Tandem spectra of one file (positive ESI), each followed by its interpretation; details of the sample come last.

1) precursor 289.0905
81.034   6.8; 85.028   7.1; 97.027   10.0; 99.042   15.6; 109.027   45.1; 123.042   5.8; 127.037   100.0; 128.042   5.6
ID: Ion formula C12H17O8+; adduct and structure open. A better scan would help confirm this. Much of the strong signal is not assigned to this ion. It comes off at 0.3 min.

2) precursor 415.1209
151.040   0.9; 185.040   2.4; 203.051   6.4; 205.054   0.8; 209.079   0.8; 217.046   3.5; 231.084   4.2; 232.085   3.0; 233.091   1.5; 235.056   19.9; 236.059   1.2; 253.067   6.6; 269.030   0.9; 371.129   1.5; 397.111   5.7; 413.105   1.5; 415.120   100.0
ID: Mass differences fit H2O to 397.111, C6H10O5 to 253.067, C6H12O6 to 235.056. It comes off at 0.4 min.

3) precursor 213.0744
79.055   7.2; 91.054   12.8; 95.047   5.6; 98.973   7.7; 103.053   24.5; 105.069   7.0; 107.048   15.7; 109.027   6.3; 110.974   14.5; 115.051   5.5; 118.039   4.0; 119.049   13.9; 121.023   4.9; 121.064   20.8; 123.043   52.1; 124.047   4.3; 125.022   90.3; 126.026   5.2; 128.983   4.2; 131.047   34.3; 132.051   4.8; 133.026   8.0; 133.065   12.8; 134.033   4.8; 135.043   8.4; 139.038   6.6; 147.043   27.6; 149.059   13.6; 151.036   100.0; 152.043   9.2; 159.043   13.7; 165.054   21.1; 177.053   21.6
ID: Ion formula C10H13O5+; adduct and structure open. This ion alone may not settle the call. It comes off at 0.4 min.

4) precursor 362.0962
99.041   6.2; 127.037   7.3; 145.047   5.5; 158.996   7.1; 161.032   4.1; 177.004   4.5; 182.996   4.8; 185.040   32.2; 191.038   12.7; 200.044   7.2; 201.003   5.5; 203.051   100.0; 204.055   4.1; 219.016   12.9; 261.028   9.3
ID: Ranked ion formulas (unconfirmed): C14H17N3NaO7+ (score 0.13, explains 90%). It comes off at 0.4 min.

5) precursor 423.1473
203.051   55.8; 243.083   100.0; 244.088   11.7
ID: Mass differences fit C6H12O6 to 243.083. Ranked ion formulas (unconfirmed): C13H31N2O9S2+ (score 0.09, explains 100%). It comes off at 0.6 min.

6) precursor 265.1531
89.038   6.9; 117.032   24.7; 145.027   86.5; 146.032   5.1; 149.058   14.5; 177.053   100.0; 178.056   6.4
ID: Best ion formula, uncertain: C14H21N2O3+. A better scan would help confirm this. Much of the strong signal is not assigned to this ion. It comes off at 2.2 min.

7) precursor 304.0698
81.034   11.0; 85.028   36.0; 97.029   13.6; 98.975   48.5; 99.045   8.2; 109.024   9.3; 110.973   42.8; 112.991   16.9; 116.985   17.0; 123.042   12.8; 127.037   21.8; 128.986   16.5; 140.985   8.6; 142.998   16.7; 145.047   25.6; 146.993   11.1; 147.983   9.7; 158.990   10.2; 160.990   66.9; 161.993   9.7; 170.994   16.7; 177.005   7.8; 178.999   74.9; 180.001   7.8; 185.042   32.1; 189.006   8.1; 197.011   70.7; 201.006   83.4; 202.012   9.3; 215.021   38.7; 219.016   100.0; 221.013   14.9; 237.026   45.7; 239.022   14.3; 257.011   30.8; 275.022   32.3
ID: Reads as metal adduct ion. It comes off at 2.3 min.

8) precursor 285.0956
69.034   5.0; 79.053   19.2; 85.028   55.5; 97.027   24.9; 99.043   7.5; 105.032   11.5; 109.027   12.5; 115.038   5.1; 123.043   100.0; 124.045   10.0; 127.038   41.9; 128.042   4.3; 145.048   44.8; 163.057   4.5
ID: Mass differences fit C6H10O5 to 123.043, C6H12O6 to 105.032. Fragments with one fitting formula: 85.028 C4H5O2+. It comes off at 2.3 min.

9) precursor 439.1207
317.084   100.0 = C11H18NaO9+ (loss of C7H6O2); 318.086   13.7; 439.120   24.1 = C18H24NaO11+ (precursor)
ID: [M+Na]+ of C18H24O11; a weak lead is O=C(OC1OC(COC2OCC(O)C(O)C2O)C(O)C(O)C1O)c1ccccc1 or something close to it. It comes off at 2.8 min.
Ranked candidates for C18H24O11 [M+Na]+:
- O=C(OC1OC(COC2OCC(O)C(O)C2O)C(O)C(O)C1O)c1ccccc1, p=0.31
- Paeonicluside, O=Cc1ccccc1OC1OC(COC2OCC(O)C(O)C2O)C(O)C(O)C1O, p=0.05
- O=C(OC1OC(COC2OCC(O)(CO)C2O)C(O)C(O)C1O)c1ccccc1 (in silico), p=0.04
- none of these, p=0.60

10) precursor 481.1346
151.037   14.4; 319.044   100.0 = C15H11O8+ (loss of C7H14O4); 320.047   19.5
ID: Likely formula C22H24O12 ([M+H]+, ion C22H25O12+). A better scan would help confirm this. It comes off at 3.5 min.

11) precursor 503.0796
185.042   41.1 = C6H10NaO5+; 186.046   5.8; 319.043   72.7; 320.047   14.2; 321.052   3.4; 340.018   40.0 = C15H9NaO8+•; 341.026   38.8 = C15H10NaO8+ (loss of C6H10O5); 342.029   5.3; 356.993   21.7; 357.998   6.0; 375.003   30.4; 376.006   6.8; 393.012   47.9; 394.017   9.1; 395.019   3.0; 411.023   27.0; 412.031   5.1; 435.022   5.3; 437.030   3.0 = C16H14NaO13+ (loss of C5H6); 503.080   100.0 = C21H20NaO13+ (precursor)
ID: [M+Na]+ of C21H20O13; probably Myricetin-3-O-galactoside, O=c1c(OC2OC(CO)C(O)C(O)C2O)c(-c2cc(O)c(O)c(O)c2)oc2cc(O)cc(O)c12 or a near isomer. Likely class: Flavonoids. It comes off at 3.6 min.

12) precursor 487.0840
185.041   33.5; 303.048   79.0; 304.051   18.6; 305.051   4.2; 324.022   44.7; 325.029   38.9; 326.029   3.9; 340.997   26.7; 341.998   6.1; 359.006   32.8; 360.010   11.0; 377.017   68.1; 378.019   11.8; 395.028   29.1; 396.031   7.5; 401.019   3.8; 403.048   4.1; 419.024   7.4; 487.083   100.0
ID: [M+Na]+ of C21H20O12: Hyperoside, O=c1c(OC2OC(CO)C(O)C(O)C2O)c(-c2ccc(O)c(O)c2)oc2cc(O)cc(O)c12, or an isomer much like it. It comes off at 3.8 min.

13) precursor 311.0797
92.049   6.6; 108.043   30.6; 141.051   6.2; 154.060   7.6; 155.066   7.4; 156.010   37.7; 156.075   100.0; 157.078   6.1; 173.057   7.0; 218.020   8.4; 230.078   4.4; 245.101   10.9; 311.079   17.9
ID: Best ion formula, uncertain: C12H15N4O4S+. A better scan would help confirm this. Much of the strong signal is not assigned to this ion. It comes off at 4.4 min.

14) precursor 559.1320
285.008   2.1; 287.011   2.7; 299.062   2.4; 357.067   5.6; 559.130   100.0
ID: Reads as siloxane background ion. A better scan would help confirm this. It comes off at 9.0 min.

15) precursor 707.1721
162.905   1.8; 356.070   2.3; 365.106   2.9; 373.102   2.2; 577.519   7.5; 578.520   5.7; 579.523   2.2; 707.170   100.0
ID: Reads as siloxane background ion. A better scan would help confirm this. It comes off at 10.0 min.

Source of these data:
Source given for the study: food metagenome
Instrument: maXis
Study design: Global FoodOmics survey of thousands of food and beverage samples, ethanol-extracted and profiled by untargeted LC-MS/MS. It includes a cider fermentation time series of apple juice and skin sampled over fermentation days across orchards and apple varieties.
Sample metadata: method: C18 reverse phase, positive ESI, maXis Impact HD; extract: ethanol-water; material: food
Data set: GFOP - Food - Plate1-26;28
